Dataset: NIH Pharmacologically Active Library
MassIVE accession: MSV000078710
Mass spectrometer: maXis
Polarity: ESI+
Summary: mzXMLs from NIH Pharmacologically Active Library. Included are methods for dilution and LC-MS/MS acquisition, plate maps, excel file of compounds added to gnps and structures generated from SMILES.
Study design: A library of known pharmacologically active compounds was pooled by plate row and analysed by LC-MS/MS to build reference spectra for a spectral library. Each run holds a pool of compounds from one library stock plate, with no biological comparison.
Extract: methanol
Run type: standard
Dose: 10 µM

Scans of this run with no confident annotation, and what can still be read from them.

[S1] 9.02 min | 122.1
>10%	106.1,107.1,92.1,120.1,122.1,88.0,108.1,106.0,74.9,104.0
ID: Tentatively N,N-Dimethylaniline, CN(C)c1ccccc1 (C8H11N, [M+H]+). Class: Pyridines and derivatives. (p = 0.57).
Ranked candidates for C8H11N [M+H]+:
- N,N-Dimethylaniline, CN(C)c1ccccc1 (57%)
- 2,4,6-Trimethylpyridine, Cc1cc(C)nc(C)c1 (5%)
- something else (38%)

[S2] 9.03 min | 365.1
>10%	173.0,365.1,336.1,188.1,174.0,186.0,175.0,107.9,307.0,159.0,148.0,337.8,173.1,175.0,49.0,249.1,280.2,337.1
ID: Best ion formula, uncertain: C21H21N2S2+. Class: Benzothiazoles. (p = 0.84)

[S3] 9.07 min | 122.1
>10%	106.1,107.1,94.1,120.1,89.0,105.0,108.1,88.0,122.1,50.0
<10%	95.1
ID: Best ion formula, uncertain: C8H12N+. This scan alone may not settle the call.

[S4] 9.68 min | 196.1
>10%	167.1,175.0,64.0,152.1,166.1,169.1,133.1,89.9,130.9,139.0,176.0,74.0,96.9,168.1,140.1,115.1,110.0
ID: Best ion formula, uncertain: C12H10N3+.
